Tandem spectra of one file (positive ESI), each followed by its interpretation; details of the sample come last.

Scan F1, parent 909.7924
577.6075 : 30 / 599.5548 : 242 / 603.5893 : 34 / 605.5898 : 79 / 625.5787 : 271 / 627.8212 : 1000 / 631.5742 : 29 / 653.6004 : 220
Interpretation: Composition C57H106NaO6+; not identified further. A better scan would help confirm this. Eluted at 28.7 min.

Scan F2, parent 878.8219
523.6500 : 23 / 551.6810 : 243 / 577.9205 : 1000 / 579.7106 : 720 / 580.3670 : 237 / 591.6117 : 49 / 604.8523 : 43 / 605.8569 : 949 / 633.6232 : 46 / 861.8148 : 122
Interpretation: Ion formula probably C55H108NO6+. Much of the strong signal is not assigned to this ion. Eluted at 28.7 min.

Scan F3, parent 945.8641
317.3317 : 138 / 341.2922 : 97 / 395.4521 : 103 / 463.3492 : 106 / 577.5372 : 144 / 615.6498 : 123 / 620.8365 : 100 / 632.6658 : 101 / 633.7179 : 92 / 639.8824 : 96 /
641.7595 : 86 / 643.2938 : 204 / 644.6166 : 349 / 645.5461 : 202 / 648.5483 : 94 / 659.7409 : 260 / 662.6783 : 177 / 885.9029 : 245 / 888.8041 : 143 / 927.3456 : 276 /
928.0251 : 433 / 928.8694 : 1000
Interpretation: Ion formula probably C59H113N2O6+. Another ion of the same compound would help confirm this. Eluted at 28.7 min.

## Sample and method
Source: Homo sapiens
Acquired on: LTQ Orbitrap Velos
Study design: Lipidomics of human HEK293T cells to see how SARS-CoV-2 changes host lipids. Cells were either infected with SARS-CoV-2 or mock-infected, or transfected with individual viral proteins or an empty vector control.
Sample metadata: strain: HEK293T; treatment: viral protein NSP5 plasmid; material: cells; time: 48 h
Title: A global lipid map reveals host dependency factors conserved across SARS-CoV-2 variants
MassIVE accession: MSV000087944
